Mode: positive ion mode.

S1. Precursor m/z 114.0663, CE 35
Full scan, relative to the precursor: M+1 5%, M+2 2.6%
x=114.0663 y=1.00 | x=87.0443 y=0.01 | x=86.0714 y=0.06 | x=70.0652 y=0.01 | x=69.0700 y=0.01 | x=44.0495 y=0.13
[M+H]+ of C4H7N3O; a weak lead is Creatinine, CN1CC(=O)NC1=N or something close to it. Confidence 0.68. RT 0.0 min.
Chance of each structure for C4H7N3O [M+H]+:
Creatinine, CN1CC(=O)NC1=N (42%)
not listed (58%)
Fragment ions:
44.0495 C2H6N+ loss of C2H2N2O
86.0714 C3H8N3+ loss of CO
114.0663 C4H8N3O+ (precursor)

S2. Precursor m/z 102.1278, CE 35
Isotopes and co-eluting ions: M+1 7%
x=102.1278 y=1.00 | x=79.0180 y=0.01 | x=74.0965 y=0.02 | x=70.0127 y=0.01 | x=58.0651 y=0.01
Likely formula C6H15N ([M+H]+, ion C6H16N+). Class: Organonitrogen compounds. Confidence 0.78. RT 0.1 min.
Chance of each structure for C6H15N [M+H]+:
Triethylamine, CCN(CC)CC (49%)
hexylamine, CCCCCCN (14%)
1,3-Dimethylbutylamine, CC(C)CC(C)N (3%)
not listed (34%)
Fragment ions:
58.0651 C3H8N+ loss of C3H8
74.0965 C4H12N+ loss of C2H4
102.1278 C6H16N+ (precursor)

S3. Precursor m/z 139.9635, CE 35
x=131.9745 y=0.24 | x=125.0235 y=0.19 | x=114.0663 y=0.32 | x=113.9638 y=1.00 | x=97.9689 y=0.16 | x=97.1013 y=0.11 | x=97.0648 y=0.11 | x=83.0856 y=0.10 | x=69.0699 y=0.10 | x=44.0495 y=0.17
Reads as inorganic or metal-containing ion. This scan alone may not settle the call. Confidence 0.78. The spectrum may be mixed. RT 0.2 min.

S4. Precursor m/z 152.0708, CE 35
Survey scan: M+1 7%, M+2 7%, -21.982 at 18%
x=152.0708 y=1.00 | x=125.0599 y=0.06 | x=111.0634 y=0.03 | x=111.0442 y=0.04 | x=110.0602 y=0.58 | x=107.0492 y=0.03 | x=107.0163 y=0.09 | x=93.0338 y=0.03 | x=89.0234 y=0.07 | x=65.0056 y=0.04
Likely Acetaminophen, CC(=O)Nc1ccc(O)cc1 or a close isomer (C8H9NO2, [M+H]+). Confidence 0.77. RT 0.2 min.
Chance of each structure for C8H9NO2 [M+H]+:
Acetaminophen, CC(=O)Nc1ccc(O)cc1 (38%)
not listed (62%)
Fragment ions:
93.0338 C6H5O+ loss of C2H5NO
107.0492 C7H7O+ loss of CH3NO
110.0602 C6H8NO+ loss of C2H2O
111.0442 C6H7O2+ loss of C2H3N
125.0599 C7H9O2+ loss of HCN
152.0708 C8H10NO2+ (precursor)

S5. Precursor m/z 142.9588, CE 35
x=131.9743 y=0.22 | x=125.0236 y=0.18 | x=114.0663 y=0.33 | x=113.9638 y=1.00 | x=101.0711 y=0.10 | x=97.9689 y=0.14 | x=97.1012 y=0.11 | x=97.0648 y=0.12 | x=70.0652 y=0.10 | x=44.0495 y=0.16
No confident formula. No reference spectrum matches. The spectrum may be mixed. RT 0.3 min.

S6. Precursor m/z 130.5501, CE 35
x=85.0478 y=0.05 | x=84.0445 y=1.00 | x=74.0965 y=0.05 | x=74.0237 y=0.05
No confident formula. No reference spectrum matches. RT 0.4 min.

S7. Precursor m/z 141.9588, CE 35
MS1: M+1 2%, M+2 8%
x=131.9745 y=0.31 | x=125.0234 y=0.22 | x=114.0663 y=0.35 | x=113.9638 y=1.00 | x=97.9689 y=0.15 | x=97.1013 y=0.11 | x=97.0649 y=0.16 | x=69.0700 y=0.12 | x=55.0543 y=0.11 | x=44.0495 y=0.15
Losses from the precursor: CO to 113.9638, CO2 to 97.9689. No confident formula. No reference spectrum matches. RT 0.5 min.

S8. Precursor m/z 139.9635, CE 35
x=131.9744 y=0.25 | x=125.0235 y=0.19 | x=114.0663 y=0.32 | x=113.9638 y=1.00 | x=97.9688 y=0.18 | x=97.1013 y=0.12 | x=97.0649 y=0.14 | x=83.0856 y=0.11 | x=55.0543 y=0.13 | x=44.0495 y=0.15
Reads as inorganic or metal-containing ion. This scan alone may not settle the call. Confidence 0.78. The spectrum may be mixed. RT 0.5 min.

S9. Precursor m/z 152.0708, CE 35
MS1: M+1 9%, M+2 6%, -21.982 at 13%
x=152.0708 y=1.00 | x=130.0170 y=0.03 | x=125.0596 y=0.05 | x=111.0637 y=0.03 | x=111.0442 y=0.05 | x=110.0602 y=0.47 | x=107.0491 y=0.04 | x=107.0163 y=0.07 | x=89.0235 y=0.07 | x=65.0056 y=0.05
Likely Acetaminophen, CC(=O)Nc1ccc(O)cc1 or a close isomer (C8H9NO2, [M+H]+). Confidence 0.76. RT 0.6 min.
Chance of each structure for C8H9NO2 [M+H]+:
Acetaminophen, CC(=O)Nc1ccc(O)cc1 (38%)
not listed (62%)
Fragment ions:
107.0491 C7H7O+ loss of CH3NO
110.0602 C6H8NO+ loss of C2H2O
111.0442 C6H7O2+ loss of C2H3N
125.0596 C7H9O2+ loss of HCN
152.0708 C8H10NO2+ (precursor)

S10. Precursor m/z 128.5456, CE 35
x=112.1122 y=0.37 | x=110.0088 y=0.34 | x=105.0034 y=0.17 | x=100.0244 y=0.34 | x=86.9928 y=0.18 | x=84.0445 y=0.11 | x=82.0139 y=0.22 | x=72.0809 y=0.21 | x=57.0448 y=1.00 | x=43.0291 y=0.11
No confident formula. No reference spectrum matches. RT 0.6 min.

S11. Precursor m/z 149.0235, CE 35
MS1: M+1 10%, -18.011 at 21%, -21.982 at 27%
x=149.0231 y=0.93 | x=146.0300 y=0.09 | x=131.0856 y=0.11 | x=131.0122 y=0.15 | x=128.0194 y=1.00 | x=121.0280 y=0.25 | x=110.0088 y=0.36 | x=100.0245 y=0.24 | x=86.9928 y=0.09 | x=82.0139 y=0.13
Best ion formula, uncertain: C8H5O3+. This scan alone may not settle the call. Some main peaks are unassigned, so the spectrum may be mixed. RT 0.6 min.

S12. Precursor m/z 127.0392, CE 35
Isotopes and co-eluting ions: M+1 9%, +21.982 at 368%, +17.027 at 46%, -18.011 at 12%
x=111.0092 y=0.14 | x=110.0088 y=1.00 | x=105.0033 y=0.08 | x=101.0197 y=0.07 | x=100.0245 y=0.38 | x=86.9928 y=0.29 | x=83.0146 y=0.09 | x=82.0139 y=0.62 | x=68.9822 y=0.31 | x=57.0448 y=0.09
Best ion formula, uncertain: C6H7O3+. The call may need more than this one scan. Some main peaks are unassigned, so the spectrum may be mixed. RT 0.6 min.

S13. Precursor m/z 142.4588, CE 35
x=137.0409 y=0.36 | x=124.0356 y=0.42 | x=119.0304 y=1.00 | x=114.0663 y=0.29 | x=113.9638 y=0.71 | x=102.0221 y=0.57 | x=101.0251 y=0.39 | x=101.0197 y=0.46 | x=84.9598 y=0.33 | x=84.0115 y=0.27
No confident formula. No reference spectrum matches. RT 0.6 min.

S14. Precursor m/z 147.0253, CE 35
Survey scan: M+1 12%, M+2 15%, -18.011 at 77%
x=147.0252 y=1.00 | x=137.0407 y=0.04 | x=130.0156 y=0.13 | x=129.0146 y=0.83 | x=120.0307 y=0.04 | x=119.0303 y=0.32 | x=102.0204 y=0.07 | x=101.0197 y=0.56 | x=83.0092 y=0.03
Losses from the precursor: H2O to 129.0146, CO to 119.0303, CH2O2 to 101.0197. No confident formula. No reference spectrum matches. RT 0.6 min.

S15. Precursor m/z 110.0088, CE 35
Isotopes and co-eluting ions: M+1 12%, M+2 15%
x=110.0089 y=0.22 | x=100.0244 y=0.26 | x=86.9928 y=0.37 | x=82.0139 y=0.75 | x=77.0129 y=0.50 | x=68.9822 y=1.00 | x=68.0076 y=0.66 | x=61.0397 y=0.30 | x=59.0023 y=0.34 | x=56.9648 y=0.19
Losses from the precursor: CO to 82.0139. No confident formula. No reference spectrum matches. RT 0.7 min.

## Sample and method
Acquired on: Thermo Orbitrap Exploris 480
This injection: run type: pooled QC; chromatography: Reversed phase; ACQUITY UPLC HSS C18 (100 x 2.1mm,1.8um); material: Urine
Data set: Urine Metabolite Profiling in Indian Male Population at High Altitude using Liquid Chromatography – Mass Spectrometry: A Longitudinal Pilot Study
